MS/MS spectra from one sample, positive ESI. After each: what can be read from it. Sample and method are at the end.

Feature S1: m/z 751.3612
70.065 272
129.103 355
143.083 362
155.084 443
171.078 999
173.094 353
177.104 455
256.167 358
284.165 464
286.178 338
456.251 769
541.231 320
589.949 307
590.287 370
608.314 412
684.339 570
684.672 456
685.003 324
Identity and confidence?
Small ions: 129.103 C6H13N2O+, 70.065 C4H8N+. Retention time: 2.9 min.

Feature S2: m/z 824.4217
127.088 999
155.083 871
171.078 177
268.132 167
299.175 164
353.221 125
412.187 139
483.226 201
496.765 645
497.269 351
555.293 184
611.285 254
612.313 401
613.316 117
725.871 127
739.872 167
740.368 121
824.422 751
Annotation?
Small ions: 127.088 C6H11N2O+. Retention time: 3.0 min.

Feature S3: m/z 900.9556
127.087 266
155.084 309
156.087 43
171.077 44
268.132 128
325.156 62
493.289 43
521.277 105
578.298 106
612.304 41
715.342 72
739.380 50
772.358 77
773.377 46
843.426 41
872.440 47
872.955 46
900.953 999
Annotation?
Precursor loses CO to 872.955. Retention time: 2.9 min.

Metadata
Organism: Acinonyx jubatus
Instrument: maXis
Dataset: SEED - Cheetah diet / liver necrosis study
